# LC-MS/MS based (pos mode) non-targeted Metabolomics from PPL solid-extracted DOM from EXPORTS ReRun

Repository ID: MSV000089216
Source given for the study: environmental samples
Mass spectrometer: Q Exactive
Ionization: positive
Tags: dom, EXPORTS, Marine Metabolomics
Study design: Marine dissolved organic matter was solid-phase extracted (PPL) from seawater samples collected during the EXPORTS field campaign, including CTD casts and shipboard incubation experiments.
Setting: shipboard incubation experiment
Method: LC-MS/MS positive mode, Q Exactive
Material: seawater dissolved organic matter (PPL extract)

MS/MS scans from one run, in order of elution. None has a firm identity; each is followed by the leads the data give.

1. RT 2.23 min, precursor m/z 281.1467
[93.0702,30] (C7H9+ (loss of C5H13N2NaO4))
[105.0703,32] (C8H9+ (loss of C4H13N2NaO4))
[119.0859,32] (C9H11+ (loss of C3H11N2NaO4))
[131.0859,30] (C10H11+ (loss of C2H11N2NaO4))
[133.0649,32] (C9H9O+ (loss of C3H13N2NaO3))
[133.1014,30] (C10H13+ (loss of C2H9N2NaO4))
[135.0802,41] (C9H11O+ (loss of C3H11N2NaO3))
[143.0850,36] (C11H11+ (loss of CH11N2NaO4))
[145.1011,35] (C11H13+ (loss of CH9N2NaO4))
[147.0802,52] (C10H11O+ (loss of C2H11N2NaO3))
[149.0961,52] (C10H13O+ (loss of C2H9N2NaO3))
[153.1001,81] (C6H14N2NaO+ (loss of C6H8O3))
[161.0961,59] (C11H13O+ (loss of CH9N2NaO3))
[163.0749,41] (C10H11O2+ (loss of C2H11N2NaO2))
[173.0955,37]
[175.0750,44] (C11H11O2+ (loss of CH11N2NaO2))
[189.0914,58] (C12H13O2+ (loss of H9N2NaO2))
[190.0865,33] (C11H12NO2+ (loss of CH10NNaO2))
[191.1066,35] (C12H15O2+ (loss of H7N2NaO2))
[192.1014,54]
[199.0754,30]
[217.0868,54]
[235.1076,61]
[236.0907,33] (C10H15NNaO4+ (loss of C2H7N))
[263.1061,79]
[263.1361,74]
[266.9983,33]
[281.1479,999] (precursor)
ID: C12H22N2NaO4+; most likely C12H22N2O4 as [M+Na]+. No structure assigned. This scan alone may not settle the call.

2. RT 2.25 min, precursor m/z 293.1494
[110.0605,81] (C6H8NO+ (loss of C9H13NO3))
[119.0855,96] (C9H11+ (loss of C6H10N2O4))
[122.0604,82] (C7H8NO+ (loss of C8H13NO3))
[124.0758,90] (C7H10NO+ (loss of C8H11NO3))
[131.0855,115] (C10H11+ (loss of C5H10N2O4))
[133.1014,75] (C10H13+ (loss of C5H8N2O4))
[145.1009,98] (C11H13+ (loss of C4H8N2O4))
[147.0800,72] (C10H11O+ (loss of C5H10N2O3))
[157.1015,103] (C12H13+ (loss of C3H8N2O4))
[159.0810,160] (C11H11O+ (loss of C4H10N2O3))
[159.1165,90] (C12H15+ (loss of C3H6N2O4))
[161.0957,97] (C11H13O+ (loss of C4H8N2O3))
[167.0814,94] (C8H11N2O2+ (loss of C7H10O2))
[173.0594,78] (C11H9O2+ (loss of C4H12N2O2))
[173.0959,124] (C12H13O+ (loss of C3H8N2O3))
[187.0746,100]
[187.1119,78] (C13H15O+ (loss of C2H6N2O3))
[201.0914,134] (C13H13O2+ (loss of C2H8N2O2))
[204.1013,82]
[229.0876,109]
[230.1166,80]
[247.1039,123]
[247.1441,83] (C14H19N2O2+ (loss of CH2O2))
[248.0916,72] (C13H14NO4+ (loss of C2H7N))
[248.1275,87]
[275.0990,184]
[275.1387,293]
[293.1505,999] (precursor)
ID: Best ion formula, uncertain: C15H21N2O4+.

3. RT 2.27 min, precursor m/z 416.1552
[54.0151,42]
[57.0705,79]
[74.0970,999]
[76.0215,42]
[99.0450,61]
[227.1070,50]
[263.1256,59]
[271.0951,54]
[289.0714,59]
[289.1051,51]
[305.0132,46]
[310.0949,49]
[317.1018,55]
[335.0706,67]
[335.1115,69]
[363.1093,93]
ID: Fragments with one fitting formula: 74.0970 C4H12N+, 57.0705 C4H9+.

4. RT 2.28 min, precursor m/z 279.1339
[87.0444,95] (C4H7O2+ (loss of C10H12N2O2))
[89.0600,84]
[103.0392,112] (C4H7O3+ (loss of C10H12N2O))
[105.0700,55] (C8H9+ (loss of C6H10N2O4))
[119.0855,70] (C9H11+ (loss of C5H8N2O4))
[124.0754,61] (C7H10NO+ (loss of C7H9NO3))
[131.0853,81] (C10H11+ (loss of C4H8N2O4))
[135.0804,62] (C9H11O+ (loss of C5H8N2O3))
[143.0854,60] (C11H11+ (loss of C3H8N2O4))
[145.0647,71] (C10H9O+ (loss of C4H10N2O3))
[145.1010,106] (C11H13+ (loss of C3H6N2O4))
[147.0801,80] (C10H11O+ (loss of C4H8N2O3))
[159.0806,91] (C11H11O+ (loss of C3H8N2O3))
[163.0868,999] (C9H11N2O+ (loss of C5H8O3))
[173.0958,116] (C12H13O+ (loss of C2H6N2O3))
[187.0751,78] (C12H11O2+ (loss of C2H8N2O2))
[188.1062,60]
[189.0901,71]
[190.1233,55] (C12H16NO+ (loss of C2H3NO3))
[205.0856,73] (C12H13O3+ (loss of C2H6N2O))
[215.1071,74]
[216.1014,56]
[233.0811,79] (C13H13O4+ (loss of CH6N2))
[233.1253,107]
[234.1117,58]
[261.1227,188]
[261.1593,75]
[279.1336,731] (precursor)
ID: Best ion formula, uncertain: C14H19N2O4+.

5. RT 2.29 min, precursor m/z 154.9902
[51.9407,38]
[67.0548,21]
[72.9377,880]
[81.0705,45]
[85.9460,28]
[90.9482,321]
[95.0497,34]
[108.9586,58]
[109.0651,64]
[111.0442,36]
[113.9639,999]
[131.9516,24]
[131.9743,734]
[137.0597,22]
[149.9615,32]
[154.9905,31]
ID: Reads as inorganic or metal-containing ion.

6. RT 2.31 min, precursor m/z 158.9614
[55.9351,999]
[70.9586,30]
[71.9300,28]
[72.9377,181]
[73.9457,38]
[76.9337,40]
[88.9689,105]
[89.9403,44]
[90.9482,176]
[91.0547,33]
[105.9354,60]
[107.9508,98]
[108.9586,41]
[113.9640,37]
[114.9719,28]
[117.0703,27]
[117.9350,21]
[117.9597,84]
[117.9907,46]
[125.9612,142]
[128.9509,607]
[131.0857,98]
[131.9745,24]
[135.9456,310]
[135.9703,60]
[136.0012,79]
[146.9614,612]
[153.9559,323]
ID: Reads as inorganic or metal-containing ion.

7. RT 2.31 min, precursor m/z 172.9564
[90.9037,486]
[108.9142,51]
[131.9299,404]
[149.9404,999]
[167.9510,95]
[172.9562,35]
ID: Reads as inorganic or metal-containing ion.

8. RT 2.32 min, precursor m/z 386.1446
[57.0705,57] (C4H9+)
[69.0344,36]
[74.0970,999]
[79.1084,31]
[135.1207,33]
[175.0746,40]
[203.0683,30]
[217.0848,47]
[218.7770,162]
[243.1028,39]
[245.0795,31]
[248.0927,38]
[259.0952,50]
[287.0901,41]
[305.1020,79] (C16H17O6+ (loss of CH7NO3))
[333.0948,62]
[350.1234,45] (C17H20NO7+ (loss of 2 H2O))
[351.1060,75]
[368.1361,43] (C17H22NO8+ (loss of H2O))
ID: Best ion formula, uncertain: C17H24NO9+. This scan alone may not settle the call.

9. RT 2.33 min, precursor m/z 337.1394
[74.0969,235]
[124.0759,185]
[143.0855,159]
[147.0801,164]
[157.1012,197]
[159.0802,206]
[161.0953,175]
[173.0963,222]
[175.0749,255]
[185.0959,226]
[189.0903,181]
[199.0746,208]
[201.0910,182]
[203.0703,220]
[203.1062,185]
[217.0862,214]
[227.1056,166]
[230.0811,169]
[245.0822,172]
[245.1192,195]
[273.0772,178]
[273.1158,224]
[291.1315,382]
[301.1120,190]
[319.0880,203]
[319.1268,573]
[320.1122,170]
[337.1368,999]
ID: Fragments with one fitting formula: 173.0963 C12H13O+, 157.1012 C12H13+, 143.0855 C11H11+, 124.0759 C7H10NO+, 74.0969 C4H12N+.

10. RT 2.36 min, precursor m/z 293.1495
[93.0704,46] (C7H9+)
[105.0701,51] (C8H9+ (loss of C7H12N2O4))
[119.0856,52] (C9H11+ (loss of C6H10N2O4))
[131.0857,54] (C10H11+ (loss of C5H10N2O4))
[136.0761,47] (C8H10NO+ (loss of C7H11NO3))
[143.0851,55] (C11H11+ (loss of C4H10N2O4))
[145.1009,66] (C11H13+ (loss of C4H8N2O4))
[147.0803,53] (C10H11O+ (loss of C5H10N2O3))
[159.0803,95] (C11H11O+ (loss of C4H10N2O3))
[161.0961,75] (C11H13O+ (loss of C4H8N2O3))
[162.0911,50] (C10H12NO+ (loss of C5H9NO3))
[163.0752,44] (C10H11O2+ (loss of C5H10N2O2))
[173.0958,96] (C12H13O+ (loss of C3H8N2O3))
[175.0750,63] (C11H11O2+ (loss of C4H10N2O2))
[176.1071,48] (C11H14NO+ (loss of C4H7NO3))
[177.0905,72] (C11H13O2+ (loss of C4H8N2O2))
[187.0749,77] (C12H11O2+ (loss of C3H10N2O2))
[187.1109,50]
[201.0916,115] (C13H13O2+ (loss of C2H8N2O2))
[204.1011,58]
[247.0988,95]
[247.1438,59]
[248.1271,51]
[257.1285,44] (C15H17N2O2+ (loss of 2 H2O))
[265.1541,84]
[275.1011,138]
[275.1384,432]
[293.1494,999] (precursor)
ID: C15H21N2O4+; most likely C15H20N2O4 as [M+H]+. No structure assigned.

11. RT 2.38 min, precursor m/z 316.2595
[57.0705,92] (C4H9+)
[74.0970,817] (C4H12N+)
[81.0704,41] (C6H9+)
[83.9120,20]
[98.0969,300] (C6H12N+)
[99.0808,64] (C6H11O+)
[100.0756,27]
[111.0448,25]
[116.1076,116] (C6H14NO+)
[128.0709,96] (C6H10NO2+ (loss of C10H24N2O))
[138.0899,25]
[157.1005,25]
[198.1490,415] (C11H20NO2+ (loss of C5H14N2O))
[226.1438,999]
[243.1703,174] (C12H23N2O3+ (loss of C4H11N))
[282.9871,21]
[298.1824,27]
ID: Best ion formula, uncertain: C16H34N3O3+. Another ion of the same compound would help confirm this.

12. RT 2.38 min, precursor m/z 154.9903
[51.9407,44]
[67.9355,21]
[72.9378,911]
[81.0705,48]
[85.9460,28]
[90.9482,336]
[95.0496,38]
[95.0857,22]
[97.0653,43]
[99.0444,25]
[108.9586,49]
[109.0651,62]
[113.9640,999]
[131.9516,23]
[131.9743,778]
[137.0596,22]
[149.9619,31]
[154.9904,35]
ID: Reads as inorganic or metal-containing ion.

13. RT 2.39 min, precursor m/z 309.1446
[105.0704,136] (C8H9+)
[119.0859,145] (C9H11+ (loss of C6H10N2O5))
[124.0758,121] (C7H10NO+ (loss of C8H11NO4))
[131.0861,119] (C10H11+ (loss of C5H10N2O5))
[145.1021,156] (C11H13+ (loss of C4H8N2O5))
[147.0806,148] (C10H11O+ (loss of C5H10N2O4))
[157.1018,126] (C12H13+ (loss of C3H8N2O5))
[159.0804,116] (C11H11O+ (loss of C4H10N2O4))
[163.0758,154] (C10H11O2+ (loss of C5H10N2O3))
[173.0962,122] (C12H13O+ (loss of C3H8N2O4))
[175.0757,198] (C11H11O2+ (loss of C4H10N2O3))
[189.0910,206] (C12H13O2+ (loss of C3H8N2O3))
[201.0916,158] (C13H13O2+ (loss of C2H8N2O3))
[202.0854,116]
[203.0705,120] (C12H11O3+ (loss of C3H10N2O2))
[217.0840,227]
[220.0977,158] (C12H14NO3+ (loss of C3H7NO2))
[221.0991,141]
[245.0837,191]
[246.1130,195] (C14H16NO3+ (loss of CH5NO2))
[263.0951,198]
[263.1364,169]
[273.0846,121]
[291.0963,379]
[291.1339,463] (C15H19N2O4+ (loss of H2O))
[292.0812,206]
[292.1200,155]
[309.1446,999] (precursor)
ID: Best ion formula, uncertain: C15H21N2O5+.

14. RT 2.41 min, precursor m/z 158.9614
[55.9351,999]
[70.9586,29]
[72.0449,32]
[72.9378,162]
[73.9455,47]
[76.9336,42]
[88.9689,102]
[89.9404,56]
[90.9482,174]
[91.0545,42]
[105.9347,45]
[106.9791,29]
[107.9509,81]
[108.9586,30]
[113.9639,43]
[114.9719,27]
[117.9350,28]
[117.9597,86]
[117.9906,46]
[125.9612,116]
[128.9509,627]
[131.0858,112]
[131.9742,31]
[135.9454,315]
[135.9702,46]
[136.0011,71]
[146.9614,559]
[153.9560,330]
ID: Reads as inorganic or metal-containing ion.

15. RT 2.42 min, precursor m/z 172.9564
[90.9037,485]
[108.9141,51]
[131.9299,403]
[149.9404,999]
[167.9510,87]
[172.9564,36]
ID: Reads as inorganic or metal-containing ion.
